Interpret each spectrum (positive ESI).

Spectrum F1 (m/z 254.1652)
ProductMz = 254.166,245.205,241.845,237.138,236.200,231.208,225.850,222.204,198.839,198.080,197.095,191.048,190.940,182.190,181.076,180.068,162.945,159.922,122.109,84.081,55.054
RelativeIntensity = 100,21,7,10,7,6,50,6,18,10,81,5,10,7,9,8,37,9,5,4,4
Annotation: The ion is C16H20N3+. Observed at 4.2 min.

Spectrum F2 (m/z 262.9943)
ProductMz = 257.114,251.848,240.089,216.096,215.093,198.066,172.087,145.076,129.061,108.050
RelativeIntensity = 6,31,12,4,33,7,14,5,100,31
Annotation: Not annotated. Observed at 4.3 min.

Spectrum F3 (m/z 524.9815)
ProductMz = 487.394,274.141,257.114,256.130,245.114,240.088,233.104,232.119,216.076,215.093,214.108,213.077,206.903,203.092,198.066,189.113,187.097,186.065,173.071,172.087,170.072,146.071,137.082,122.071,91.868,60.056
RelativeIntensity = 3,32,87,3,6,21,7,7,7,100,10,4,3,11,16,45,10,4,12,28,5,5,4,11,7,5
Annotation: By mass alone: 172.087 C10H10N3+, 146.071 C8H8N3+, 122.071 C6H8N3+. Observed at 4.3 min.

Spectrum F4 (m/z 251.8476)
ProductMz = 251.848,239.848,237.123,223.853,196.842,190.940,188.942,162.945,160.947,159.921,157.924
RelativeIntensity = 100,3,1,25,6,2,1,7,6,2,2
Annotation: Reads as inorganic or metal-containing ion. Observed at 4.3 min.

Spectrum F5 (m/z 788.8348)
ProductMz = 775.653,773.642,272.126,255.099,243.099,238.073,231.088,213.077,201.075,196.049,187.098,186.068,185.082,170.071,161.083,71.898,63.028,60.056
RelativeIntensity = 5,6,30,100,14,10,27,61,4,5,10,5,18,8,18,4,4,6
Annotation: By mass alone: 170.071 C10H8N3+, 161.083 C8H9N4+. Observed at 4.4 min.

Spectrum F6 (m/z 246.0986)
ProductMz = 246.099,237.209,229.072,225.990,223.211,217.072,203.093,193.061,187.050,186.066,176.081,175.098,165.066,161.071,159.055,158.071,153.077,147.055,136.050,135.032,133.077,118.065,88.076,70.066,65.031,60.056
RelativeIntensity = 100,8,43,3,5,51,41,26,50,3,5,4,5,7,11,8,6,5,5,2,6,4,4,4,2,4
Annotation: [M+H]+ of C11H11N5O2; best candidate, uncertain: N=C1NC(=O)C(=C2CCNC(=O)c3[nH]ccc32)N1. Observed at 4.4 min.
Structure candidates for C11H11N5O2 [M+H]+, most likely first: N=C1NC(=O)C(=C2CCNC(=O)c3[nH]ccc32)N1 0.58; NC1=NC(=C2CNC(=O)c3[nH]ccc3C2)C(=O)N1 0.06; not listed 0.36
Peak assignments: 70.066 = C4H8N+; 118.065 = C8H8N+; 133.077 = C8H9N2+; 136.050 = C6H6N3O+; 147.055 = C8H7N2O+ (C3H5N3O lost); 153.077 = C6H9N4O+ (C5H3NO lost); 158.071 = C9H8N3+ (C2H4N2O2 lost); 159.055 = C9H7N2O+ (C2H5N3O lost); 161.071 = C9H9N2O+ (C2H3N3O lost); 165.066 = C8H9N2O2+ (C3H3N3 lost); 175.098 = C9H11N4+ (C2HNO2 lost); 176.081 = C9H10N3O+ (C2H2N2O lost); 186.066 = C10H8N3O+ (CH4N2O lost); 187.050 = C10H7N2O2+ (CH5N3 lost); 203.093 = C10H11N4O+ (HNCO lost); 217.072 = C10H9N4O2+ (CH3N lost); 229.072 = C11H9N4O2+ (NH3 lost); 246.099 = precursor

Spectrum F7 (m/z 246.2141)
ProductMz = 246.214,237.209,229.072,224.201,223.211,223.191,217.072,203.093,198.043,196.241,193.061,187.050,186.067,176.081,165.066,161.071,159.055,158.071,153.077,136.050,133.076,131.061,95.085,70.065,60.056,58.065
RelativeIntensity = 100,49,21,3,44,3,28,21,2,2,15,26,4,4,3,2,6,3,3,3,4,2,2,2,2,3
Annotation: No confident match or formula. Observed at 4.5 min.

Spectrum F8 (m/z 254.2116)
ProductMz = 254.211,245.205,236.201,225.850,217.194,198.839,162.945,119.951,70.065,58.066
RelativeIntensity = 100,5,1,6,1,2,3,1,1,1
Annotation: Tentative composition C15H28NO2+. This scan alone may not settle the call. Observed at 4.5 min.

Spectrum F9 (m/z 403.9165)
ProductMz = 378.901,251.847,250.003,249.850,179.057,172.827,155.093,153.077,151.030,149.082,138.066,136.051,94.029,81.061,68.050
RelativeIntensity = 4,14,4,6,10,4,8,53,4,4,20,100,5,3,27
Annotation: By mass alone: 155.093 C6H11N4O+, 153.077 C6H9N4O+, 138.066 C6H8N3O+, 68.050 C4H6N+. Observed at 4.5 min.

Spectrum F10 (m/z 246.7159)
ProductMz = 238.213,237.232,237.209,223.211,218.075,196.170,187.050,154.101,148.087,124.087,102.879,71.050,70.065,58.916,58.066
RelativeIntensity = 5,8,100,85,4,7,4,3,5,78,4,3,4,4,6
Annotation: No annotation. Observed at 4.6 min.

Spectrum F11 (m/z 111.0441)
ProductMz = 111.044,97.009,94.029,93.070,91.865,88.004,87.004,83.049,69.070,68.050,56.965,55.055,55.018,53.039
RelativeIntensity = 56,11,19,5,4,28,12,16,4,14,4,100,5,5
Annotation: C6H7O2+; most likely C6H6O2 as [M+H]+. No structure assigned. Observed at 4.6 min.
Structure candidates for C6H6O2 [M+H]+, most likely first: 5-Methylfurfural, Cc1ccc(C=O)o1 0.27; Hydroquinone, Oc1ccc(O)cc1 0.07; 2H-pyran-4-carbaldehyde, O=CC1=CCOC=C1 0.03; not listed 0.63
Peak assignments: 53.039 = C4H5+ (C2H2O2 lost); 55.018 = C3H3O+ (C3H4O lost); 55.055 = C4H7+ (C2O2 lost); 83.049 = C5H7O+ (CO lost); 111.044 = precursor

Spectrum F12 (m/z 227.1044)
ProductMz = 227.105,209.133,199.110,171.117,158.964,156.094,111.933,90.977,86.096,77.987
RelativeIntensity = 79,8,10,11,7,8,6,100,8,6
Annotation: The ion is C13H16NaO2+. Another ion of the same compound would help confirm this. Observed at 4.6 min.

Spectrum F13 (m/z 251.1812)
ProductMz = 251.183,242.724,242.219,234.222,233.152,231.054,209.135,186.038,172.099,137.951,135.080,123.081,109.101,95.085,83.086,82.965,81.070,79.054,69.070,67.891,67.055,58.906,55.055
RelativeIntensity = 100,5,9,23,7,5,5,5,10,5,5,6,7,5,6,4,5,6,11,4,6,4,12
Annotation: Mass differences fit C3H6 to 209.135. By mass alone: 109.101 C8H13+, 95.085 C7H11+, 83.086 C6H11+, 81.070 C6H9+, 79.054 C6H7+, 69.070 C5H9+, 67.055 C5H7+. Observed at 4.7 min.

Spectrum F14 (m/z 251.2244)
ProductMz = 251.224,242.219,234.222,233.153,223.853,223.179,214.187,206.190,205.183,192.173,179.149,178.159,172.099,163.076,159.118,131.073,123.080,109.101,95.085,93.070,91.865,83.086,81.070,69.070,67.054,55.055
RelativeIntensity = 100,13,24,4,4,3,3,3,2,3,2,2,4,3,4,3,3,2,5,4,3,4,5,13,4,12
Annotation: Unassigned. Observed at 4.8 min.

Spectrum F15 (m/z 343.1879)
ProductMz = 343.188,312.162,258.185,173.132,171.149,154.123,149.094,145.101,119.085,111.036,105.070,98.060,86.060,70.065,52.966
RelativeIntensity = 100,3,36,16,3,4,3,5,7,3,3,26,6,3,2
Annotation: The ion is C19H28NaO4+. Another ion of the same compound would help confirm this. Observed at 4.9 min.

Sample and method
Source given for the study: environmental samples
Instrument: Q Exactive
Method: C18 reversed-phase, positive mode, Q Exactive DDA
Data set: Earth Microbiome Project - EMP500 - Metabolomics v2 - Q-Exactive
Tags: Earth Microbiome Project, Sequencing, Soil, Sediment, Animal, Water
